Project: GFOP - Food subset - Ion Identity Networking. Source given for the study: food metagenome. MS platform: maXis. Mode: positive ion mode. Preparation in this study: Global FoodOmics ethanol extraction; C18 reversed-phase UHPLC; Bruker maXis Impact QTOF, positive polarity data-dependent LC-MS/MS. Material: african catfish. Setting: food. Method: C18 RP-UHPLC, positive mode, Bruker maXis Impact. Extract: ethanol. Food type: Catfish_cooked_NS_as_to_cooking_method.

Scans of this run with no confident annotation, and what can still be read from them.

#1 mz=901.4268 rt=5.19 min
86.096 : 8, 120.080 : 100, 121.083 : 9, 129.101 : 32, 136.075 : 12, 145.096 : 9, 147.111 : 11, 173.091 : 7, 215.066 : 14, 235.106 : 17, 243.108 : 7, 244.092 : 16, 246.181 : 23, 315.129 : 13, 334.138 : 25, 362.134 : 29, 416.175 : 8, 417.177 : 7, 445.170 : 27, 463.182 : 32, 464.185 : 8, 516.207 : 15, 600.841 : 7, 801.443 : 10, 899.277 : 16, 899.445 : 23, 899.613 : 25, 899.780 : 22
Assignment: Fragments with one fitting formula: 173.091 C7H13N2O3+, 147.111 C6H15N2O2+, 145.096 C6H13N2O2+, 86.096 C5H12N+.

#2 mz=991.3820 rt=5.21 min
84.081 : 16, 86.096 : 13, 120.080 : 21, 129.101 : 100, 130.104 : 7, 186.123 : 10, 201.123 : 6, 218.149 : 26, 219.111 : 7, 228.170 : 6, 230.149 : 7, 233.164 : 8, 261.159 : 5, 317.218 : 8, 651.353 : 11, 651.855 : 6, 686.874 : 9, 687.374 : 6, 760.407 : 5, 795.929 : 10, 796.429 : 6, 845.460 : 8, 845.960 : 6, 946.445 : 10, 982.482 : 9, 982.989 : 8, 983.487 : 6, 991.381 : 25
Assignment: Fragments with one fitting formula: 86.096 C5H12N+, 84.081 C5H10N+. Often a marker: 84.081 (lysine or pipecolate immonium); isomers are possible.

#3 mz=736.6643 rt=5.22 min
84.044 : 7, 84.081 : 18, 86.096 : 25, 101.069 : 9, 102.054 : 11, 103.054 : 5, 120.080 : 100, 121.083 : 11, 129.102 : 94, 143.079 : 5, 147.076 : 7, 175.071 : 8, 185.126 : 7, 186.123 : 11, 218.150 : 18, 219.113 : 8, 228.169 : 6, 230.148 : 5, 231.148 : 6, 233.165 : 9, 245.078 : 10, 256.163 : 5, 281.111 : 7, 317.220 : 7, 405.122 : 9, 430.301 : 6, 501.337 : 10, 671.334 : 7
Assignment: Fragments with one fitting formula: 147.076 C5H11N2O3+, 103.054 C8H7+, 102.054 C4H8NO2+, 101.069 C4H9N2O+, 86.096 C5H12N+, 84.081 C5H10N+, 84.044 C4H6NO+. Often a marker: 86.096 (leucine or isoleucine immonium), 84.081 (lysine or pipecolate immonium); isomers are possible.

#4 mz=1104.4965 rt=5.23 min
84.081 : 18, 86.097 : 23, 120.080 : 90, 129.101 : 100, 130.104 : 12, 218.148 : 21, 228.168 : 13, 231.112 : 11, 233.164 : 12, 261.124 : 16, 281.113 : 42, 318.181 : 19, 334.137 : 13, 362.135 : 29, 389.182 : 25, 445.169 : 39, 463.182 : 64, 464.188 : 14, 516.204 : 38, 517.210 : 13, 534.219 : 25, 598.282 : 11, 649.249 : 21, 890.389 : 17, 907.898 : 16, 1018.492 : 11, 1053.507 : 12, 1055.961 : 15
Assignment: Losses from the precursor: C3H2O3 to 1018.492. Fragments with one fitting formula: 84.081 C5H10N+. Often a marker: 84.081 (lysine or pipecolate immonium); isomers are possible.

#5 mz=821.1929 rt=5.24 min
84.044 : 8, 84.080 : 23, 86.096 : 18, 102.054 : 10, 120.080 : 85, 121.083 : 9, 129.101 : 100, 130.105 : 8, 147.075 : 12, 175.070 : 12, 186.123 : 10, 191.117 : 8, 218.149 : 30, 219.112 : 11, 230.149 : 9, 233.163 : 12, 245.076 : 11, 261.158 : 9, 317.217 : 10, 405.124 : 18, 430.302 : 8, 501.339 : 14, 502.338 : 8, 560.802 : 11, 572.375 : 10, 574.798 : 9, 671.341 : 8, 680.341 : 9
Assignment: Fragments with one fitting formula: 147.075 C5H11N2O3+, 102.054 C4H8NO2+, 86.096 C5H12N+, 84.080 C5H10N+, 84.044 C4H6NO+. Often a marker: 86.096 (leucine or isoleucine immonium), 84.080 (lysine or pipecolate immonium); isomers are possible.

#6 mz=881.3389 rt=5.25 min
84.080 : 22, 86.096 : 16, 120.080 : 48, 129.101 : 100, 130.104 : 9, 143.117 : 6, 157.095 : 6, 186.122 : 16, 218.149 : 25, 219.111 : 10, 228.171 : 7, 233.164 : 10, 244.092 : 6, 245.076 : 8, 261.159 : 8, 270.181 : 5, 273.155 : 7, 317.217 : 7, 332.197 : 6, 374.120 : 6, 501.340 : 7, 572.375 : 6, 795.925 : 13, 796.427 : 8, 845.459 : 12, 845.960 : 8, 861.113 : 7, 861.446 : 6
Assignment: Fragments with one fitting formula: 143.117 C7H15N2O+, 86.096 C5H12N+, 84.080 C5H10N+. Often a marker: 86.096 (leucine or isoleucine immonium), 84.080 (lysine or pipecolate immonium); isomers are possible.

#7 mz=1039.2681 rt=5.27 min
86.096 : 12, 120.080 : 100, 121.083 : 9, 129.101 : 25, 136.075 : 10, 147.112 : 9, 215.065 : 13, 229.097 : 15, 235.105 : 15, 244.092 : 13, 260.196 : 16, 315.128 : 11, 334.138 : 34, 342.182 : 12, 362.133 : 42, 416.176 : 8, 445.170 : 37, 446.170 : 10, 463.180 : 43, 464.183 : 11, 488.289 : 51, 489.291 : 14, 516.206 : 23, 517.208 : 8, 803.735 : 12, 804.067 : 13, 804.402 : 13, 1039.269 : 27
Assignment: Fragments with one fitting formula: 147.112 C6H15N2O2+, 86.096 C5H12N+.

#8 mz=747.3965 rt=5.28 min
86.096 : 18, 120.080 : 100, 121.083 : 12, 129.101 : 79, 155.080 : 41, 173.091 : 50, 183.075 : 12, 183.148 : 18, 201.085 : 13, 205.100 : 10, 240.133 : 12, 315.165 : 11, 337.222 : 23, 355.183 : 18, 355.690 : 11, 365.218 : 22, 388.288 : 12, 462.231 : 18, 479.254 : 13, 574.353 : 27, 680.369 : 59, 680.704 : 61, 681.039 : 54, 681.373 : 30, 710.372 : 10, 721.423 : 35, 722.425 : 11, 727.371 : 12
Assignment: Fragments with one fitting formula: 86.096 C5H12N+. Often a marker: 86.096 (leucine or isoleucine immonium); isomers are possible.

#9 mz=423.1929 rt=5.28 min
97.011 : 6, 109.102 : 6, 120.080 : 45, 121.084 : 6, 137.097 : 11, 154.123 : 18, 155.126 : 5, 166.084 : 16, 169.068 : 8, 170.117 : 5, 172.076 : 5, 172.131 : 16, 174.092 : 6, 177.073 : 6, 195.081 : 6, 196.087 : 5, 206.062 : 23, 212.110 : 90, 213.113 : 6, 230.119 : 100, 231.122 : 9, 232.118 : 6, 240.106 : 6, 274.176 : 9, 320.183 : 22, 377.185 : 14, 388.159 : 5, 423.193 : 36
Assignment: Likely formula C21H30N2O5S ([M+H]+, ion C21H31N2O5S+). Estimated probability 0.77.
Annotated peaks: 169.068 C9H13OS+; 170.117 C9H16NO2+; 177.073 C11H13S+; 206.062 C11H12NOS+; 212.110 C11H18NOS+; 230.119 C11H20NO2S+; 320.183 C18H26NO4+; 377.185 C20H29N2O3S+ (loss of CH2O2); 423.193 precursor
Ranked candidates for C21H30N2O5S [M+H]+: O=C(O)CCCCCCCC1NC(C(=O)NC(Cc2ccccc2)C(=O)O)CS1 (in silico): 0.12; something else: 0.88

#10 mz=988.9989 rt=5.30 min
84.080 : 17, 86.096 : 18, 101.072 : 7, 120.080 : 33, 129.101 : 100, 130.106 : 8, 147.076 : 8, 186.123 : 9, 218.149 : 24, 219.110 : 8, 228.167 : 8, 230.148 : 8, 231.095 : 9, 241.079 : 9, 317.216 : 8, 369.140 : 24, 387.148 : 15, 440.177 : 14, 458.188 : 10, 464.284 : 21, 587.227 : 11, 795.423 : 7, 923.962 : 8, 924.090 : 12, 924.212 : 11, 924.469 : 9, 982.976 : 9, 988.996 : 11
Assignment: Fragments with one fitting formula: 86.096 C5H12N+, 84.080 C5H10N+. Often a marker: 86.096 (leucine or isoleucine immonium), 84.080 (lysine or pipecolate immonium); isomers are possible.

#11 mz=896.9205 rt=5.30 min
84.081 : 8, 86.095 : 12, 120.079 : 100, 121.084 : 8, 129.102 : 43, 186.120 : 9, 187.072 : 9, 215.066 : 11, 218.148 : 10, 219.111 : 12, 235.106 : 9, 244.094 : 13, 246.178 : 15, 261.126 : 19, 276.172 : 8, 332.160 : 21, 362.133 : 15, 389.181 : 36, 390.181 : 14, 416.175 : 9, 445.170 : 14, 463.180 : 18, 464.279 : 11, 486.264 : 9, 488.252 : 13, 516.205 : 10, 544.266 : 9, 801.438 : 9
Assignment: Fragments with one fitting formula: 84.081 C5H10N+.

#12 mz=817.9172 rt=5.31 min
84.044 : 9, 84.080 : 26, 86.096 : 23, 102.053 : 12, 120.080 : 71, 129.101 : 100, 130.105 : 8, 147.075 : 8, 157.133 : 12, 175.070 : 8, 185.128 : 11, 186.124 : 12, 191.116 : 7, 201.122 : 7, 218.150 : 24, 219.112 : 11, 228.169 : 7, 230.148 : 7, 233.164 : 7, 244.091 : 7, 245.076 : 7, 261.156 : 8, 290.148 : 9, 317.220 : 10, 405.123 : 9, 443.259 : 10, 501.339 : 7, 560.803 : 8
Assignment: Fragments with one fitting formula: 147.075 C5H11N2O3+, 102.053 C4H8NO2+, 86.096 C5H12N+, 84.080 C5H10N+, 84.044 C4H6NO+. Often a marker: 86.096 (leucine or isoleucine immonium), 84.080 (lysine or pipecolate immonium); isomers are possible.

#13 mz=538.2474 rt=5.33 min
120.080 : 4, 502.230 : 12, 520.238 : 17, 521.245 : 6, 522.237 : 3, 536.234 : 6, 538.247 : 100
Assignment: Losses from the precursor: H2O to 520.238. Ranked ion formulas (unconfirmed): C34H37NO3P+ (score 0.86, explains 89%). If right, neutral C34H36NO3P, [M+H]+.

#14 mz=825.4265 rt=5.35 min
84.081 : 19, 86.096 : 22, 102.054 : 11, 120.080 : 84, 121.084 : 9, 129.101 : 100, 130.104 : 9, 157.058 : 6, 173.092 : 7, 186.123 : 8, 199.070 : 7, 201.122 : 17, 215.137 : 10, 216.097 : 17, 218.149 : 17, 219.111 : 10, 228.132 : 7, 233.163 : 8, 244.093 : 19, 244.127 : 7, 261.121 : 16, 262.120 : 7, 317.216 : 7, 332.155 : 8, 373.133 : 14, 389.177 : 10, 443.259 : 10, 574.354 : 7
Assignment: Fragments with one fitting formula: 102.054 C4H8NO2+, 86.096 C5H12N+, 84.081 C5H10N+. Often a marker: 86.096 (leucine or isoleucine immonium), 84.081 (lysine or pipecolate immonium); isomers are possible.

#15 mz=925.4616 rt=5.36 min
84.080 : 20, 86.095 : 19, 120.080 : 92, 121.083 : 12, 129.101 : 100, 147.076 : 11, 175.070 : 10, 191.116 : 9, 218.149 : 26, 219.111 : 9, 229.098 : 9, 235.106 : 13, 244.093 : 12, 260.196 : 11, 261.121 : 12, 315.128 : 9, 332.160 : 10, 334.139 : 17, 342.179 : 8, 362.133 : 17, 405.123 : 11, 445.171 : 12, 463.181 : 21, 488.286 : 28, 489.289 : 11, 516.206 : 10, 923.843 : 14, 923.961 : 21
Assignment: Fragments with one fitting formula: 86.095 C5H12N+, 84.080 C5H10N+. Often a marker: 86.095 (leucine or isoleucine immonium), 84.080 (lysine or pipecolate immonium); isomers are possible.

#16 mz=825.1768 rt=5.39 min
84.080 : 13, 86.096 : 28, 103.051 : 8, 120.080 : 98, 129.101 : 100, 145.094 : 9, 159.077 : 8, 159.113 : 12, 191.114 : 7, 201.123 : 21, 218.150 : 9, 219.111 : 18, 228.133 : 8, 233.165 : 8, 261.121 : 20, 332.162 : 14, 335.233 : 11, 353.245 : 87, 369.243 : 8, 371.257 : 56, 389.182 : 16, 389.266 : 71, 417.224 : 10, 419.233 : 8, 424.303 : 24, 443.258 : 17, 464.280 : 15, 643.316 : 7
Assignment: Fragments with one fitting formula: 86.096 C5H12N+, 84.080 C5H10N+. Often a marker: 86.096 (leucine or isoleucine immonium); isomers are possible.

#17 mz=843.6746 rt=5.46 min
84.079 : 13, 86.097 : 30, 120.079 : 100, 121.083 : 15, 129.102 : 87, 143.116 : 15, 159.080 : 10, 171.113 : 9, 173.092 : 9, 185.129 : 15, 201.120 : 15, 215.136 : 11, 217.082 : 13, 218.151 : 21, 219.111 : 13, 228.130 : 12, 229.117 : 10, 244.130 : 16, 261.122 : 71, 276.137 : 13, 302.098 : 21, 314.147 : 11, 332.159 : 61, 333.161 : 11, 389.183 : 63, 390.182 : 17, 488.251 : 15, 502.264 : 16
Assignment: Fragments with one fitting formula: 86.097 C5H12N+, 84.079 C5H10N+. Often a marker: 86.097 (leucine or isoleucine immonium); isomers are possible.

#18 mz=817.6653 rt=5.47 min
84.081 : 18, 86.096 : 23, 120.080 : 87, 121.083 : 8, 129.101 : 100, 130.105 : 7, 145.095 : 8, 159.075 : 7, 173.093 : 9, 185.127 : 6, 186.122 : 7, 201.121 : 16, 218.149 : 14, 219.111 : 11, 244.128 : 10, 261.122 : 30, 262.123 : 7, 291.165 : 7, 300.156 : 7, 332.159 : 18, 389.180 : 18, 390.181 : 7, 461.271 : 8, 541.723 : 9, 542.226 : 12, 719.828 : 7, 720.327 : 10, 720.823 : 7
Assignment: Fragments with one fitting formula: 159.075 C6H11N2O3+, 145.095 C6H13N2O2+, 86.096 C5H12N+, 84.081 C5H10N+. Often a marker: 86.096 (leucine or isoleucine immonium), 84.081 (lysine or pipecolate immonium); isomers are possible.

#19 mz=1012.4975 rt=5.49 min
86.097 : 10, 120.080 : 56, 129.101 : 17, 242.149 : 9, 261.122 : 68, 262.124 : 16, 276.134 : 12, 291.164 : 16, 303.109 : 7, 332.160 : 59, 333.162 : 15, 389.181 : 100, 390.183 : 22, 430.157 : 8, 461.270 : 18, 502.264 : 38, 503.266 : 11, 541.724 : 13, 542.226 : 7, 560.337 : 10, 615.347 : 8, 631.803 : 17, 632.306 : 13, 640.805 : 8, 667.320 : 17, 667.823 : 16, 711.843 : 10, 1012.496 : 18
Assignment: Fragments with one fitting formula: 86.097 C5H12N+.
